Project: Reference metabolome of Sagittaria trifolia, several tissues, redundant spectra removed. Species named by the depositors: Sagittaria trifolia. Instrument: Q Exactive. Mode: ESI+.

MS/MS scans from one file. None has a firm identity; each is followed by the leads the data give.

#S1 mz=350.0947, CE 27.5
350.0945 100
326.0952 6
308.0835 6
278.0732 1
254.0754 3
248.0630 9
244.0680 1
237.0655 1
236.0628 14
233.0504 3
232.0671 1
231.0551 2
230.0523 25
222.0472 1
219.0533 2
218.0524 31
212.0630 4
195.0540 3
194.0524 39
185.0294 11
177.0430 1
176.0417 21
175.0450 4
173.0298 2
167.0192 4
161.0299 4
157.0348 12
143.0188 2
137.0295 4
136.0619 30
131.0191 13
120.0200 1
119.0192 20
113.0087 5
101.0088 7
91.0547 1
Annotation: Losses from the precursor: C2H2O to 308.0835, C5H8O4 to 218.0524. Low-mass fragments fit 136.0619 C5H6N5+. Possible markers: 136.0619 (protonated adenine). Formula candidates: C10H16N5O9+, score 0.14.

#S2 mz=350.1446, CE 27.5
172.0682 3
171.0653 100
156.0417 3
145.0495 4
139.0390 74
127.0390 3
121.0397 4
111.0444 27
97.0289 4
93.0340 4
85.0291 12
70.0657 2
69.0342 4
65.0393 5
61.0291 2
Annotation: [M+NH4]+ of C14H20O9; a weak lead is COc1ccc(O)c(OC2OC(CO)C(O)C(O)C2O)c1OC or something close to it. Likely class: Organooxygen compounds.
Chance of each structure for C14H20O9 [M+NH4]+: Koaburaside, COc1cc(OC2OC(CO)C(O)C(O)C2O)cc(OC)c1O: 0.23 | Leonuriside A, COc1cc(O)cc(OC)c1OC1OC(CO)C(O)C(O)C1O: 0.10 | COc1ccc(O)c(OC2OC(CO)C(O)C(O)C2O)c1OC: 0.05 | not listed: 0.62

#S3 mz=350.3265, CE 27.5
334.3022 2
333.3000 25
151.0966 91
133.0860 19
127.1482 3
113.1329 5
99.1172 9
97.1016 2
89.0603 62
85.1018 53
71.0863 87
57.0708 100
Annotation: Losses from the precursor: NH3 to 333.3000. [M+NH4]+ of C19H40O4; a weak lead is 2-[2-(2-tridecoxyethoxy)ethoxy]ethanol, CCCCCCCCCCCCCOCCOCCOCCO or something close to it.
Chance of each structure for C19H40O4 [M+NH4]+: 2-[2-(2-tridecoxyethoxy)ethoxy]ethanol, CCCCCCCCCCCCCOCCOCCOCCO: 0.58 | 2-[2-[2-(11-methyldodecoxy)ethoxy]ethoxy]ethanol, CC(C)CCCCCCCCCCOCCOCCOCCO: 0.07 | not listed: 0.35

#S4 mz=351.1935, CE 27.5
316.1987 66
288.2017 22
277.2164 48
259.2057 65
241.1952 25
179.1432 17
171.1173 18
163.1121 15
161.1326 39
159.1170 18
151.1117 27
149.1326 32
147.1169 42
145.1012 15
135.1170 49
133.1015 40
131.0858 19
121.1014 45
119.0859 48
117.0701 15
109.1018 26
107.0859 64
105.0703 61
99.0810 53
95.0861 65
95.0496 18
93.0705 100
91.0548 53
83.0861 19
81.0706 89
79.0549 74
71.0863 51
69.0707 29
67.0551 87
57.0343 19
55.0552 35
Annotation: Low-mass fragments fit 107.0859 C8H11+, 105.0703 C8H9+, 95.0861 C7H11+, 93.0705 C7H9+, 91.0548 C7H7+. Possible markers: 91.0548 (benzyl or tropylium).

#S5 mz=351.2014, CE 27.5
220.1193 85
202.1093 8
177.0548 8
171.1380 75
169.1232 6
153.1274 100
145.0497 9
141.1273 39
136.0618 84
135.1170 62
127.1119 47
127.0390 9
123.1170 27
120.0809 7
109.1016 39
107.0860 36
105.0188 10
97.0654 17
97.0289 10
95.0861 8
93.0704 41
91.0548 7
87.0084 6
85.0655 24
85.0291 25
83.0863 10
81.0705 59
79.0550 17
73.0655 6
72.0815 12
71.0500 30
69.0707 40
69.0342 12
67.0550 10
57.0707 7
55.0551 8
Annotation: Losses from the precursor: C6H12O6 to 171.1380. C16H31O8+; most likely C16H30O8 as [M+H]+. No structure assigned.

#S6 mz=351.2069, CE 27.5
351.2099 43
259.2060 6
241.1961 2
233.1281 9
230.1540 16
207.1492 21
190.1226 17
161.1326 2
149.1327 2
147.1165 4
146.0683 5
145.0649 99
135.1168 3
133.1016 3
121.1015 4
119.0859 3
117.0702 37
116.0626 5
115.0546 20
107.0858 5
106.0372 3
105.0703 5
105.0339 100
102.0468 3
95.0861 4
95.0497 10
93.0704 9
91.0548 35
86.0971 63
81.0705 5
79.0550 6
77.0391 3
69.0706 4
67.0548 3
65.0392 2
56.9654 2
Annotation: C22H27N2O2+; most likely C22H26N2O2 as [M+H]+. No structure assigned.

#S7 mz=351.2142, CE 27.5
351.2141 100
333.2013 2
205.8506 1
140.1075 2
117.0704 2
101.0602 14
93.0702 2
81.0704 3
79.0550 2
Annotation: Low-mass fragments fit 140.1075 C8H14NO+, 117.0704 C9H9+, 101.0602 C5H9O2+, 93.0702 C7H9+, 81.0704 C6H9+.

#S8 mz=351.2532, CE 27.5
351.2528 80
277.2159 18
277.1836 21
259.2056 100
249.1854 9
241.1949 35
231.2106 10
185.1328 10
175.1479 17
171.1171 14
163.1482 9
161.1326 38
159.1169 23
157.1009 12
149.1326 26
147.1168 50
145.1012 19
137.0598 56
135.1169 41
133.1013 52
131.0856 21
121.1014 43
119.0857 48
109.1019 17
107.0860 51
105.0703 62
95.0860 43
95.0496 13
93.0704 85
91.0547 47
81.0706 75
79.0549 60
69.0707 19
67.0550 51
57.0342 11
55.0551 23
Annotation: Tentatively the lipid MG 18:4 (C21H34O4, [M+H]+).

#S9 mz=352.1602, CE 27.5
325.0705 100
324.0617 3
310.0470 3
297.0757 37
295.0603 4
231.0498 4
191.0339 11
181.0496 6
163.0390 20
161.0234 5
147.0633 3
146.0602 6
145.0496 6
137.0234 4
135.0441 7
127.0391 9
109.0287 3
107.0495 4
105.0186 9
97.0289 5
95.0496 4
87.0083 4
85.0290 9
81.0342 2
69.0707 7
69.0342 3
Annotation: Low-mass fragments fit 145.0496 C6H9O4+, 127.0391 C6H7O3+, 105.0186 C3H5O4+, 97.0289 C5H5O2+, 85.0290 C4H5O2+.

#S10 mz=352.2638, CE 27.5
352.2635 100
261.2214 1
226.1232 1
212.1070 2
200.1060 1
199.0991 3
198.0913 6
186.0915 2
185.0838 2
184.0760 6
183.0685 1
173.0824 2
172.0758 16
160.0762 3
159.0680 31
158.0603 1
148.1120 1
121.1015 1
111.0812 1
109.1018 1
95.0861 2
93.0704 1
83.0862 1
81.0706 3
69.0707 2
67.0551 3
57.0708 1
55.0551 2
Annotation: [M+H]+ of C24H33NO; a weak lead is 2-pentadeca-6,9-dienyl-1H-quinolin-4-one, CCCCCC=CCC=CCCCCCc1cc(=O)c2ccccc2[nH]1 or something close to it.
Chance of each structure for C24H33NO [M+H]+: 2-pentadeca-6,9-dienyl-1H-quinolin-4-one, CCCCCC=CCC=CCCCCCc1cc(=O)c2ccccc2[nH]1: 0.54 | not listed: 0.46

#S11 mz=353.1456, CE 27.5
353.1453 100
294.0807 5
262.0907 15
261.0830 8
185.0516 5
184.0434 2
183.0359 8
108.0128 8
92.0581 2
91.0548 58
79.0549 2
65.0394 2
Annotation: [M]+ of C25H22P: Benzyltriphenylphosphonium, c1ccc(C[P+](c2ccccc2)(c2ccccc2)c2ccccc2)cc1.

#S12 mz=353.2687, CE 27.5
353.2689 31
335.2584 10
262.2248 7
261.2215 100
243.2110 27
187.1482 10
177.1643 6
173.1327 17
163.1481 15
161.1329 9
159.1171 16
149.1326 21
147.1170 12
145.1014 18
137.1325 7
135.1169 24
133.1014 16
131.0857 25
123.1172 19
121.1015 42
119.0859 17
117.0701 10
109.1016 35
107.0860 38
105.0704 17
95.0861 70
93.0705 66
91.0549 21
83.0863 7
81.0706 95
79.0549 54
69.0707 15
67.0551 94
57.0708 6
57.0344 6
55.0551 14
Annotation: Tentatively the lipid MG 18:3 (C21H36O4, [M+H]+).

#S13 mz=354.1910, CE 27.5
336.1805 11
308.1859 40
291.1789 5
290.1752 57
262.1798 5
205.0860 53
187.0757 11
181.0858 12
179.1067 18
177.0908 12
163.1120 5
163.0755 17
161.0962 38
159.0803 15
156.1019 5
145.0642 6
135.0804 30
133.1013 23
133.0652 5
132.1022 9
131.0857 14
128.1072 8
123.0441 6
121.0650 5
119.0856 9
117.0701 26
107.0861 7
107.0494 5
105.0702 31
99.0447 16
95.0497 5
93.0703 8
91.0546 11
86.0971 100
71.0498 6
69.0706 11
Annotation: Losses from the precursor: H2O to 336.1805, CH2O2 to 308.1859, CH2O2 + H2O to 290.1752. [M+H]+ of C18H27NO6; a weak lead is CCC(C)C(NC(=O)CC1CCC(=O)C1CC=CCC(=O)O)C(=O)O or something close to it.
Chance of each structure for C18H27NO6 [M+H]+: CCC(C)C(NC(=O)CC1CCC(=O)C1CC=CCC(=O)O)C(=O)O: 0.38 | not listed: 0.62

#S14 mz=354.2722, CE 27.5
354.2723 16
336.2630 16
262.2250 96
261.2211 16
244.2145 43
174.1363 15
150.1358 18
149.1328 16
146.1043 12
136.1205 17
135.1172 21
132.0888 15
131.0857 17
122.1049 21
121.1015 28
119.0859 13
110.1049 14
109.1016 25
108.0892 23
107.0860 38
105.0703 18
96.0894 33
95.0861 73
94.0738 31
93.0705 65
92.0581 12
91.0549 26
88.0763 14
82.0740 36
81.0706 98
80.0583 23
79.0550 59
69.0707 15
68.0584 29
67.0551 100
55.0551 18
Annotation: Losses from the precursor: H2O to 336.2630. Low-mass fragments fit 121.1015 C9H13+, 107.0860 C8H11+, 95.0861 C7H11+, 93.0705 C7H9+, 91.0549 C7H7+. Possible markers: 91.0549 (benzyl or tropylium).

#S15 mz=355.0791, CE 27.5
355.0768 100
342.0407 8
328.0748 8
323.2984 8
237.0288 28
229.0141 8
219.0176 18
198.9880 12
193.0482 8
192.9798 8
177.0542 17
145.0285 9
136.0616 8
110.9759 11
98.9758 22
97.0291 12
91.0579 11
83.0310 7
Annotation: Low-mass fragments fit 136.0616 C5H6N5+, 97.0291 C5H5O2+. Possible markers: 136.0616 (protonated adenine).

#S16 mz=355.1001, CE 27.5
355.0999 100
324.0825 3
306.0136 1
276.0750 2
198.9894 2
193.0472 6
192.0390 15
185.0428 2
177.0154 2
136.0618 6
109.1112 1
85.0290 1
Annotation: Losses from the precursor: C6H10O5 to 193.0472. [M+Na]+ of C14H20O9; a weak lead is Leonuriside A, COc1cc(O)cc(OC)c1OC1OC(CO)C(O)C(O)C1O or something close to it.
Chance of each structure for C14H20O9 [M+Na]+: Leonuriside A, COc1cc(O)cc(OC)c1OC1OC(CO)C(O)C(O)C1O: 0.32 | Koaburaside, COc1cc(OC2OC(CO)C(O)C(O)C2O)cc(OC)c1O: 0.16 | not listed: 0.52
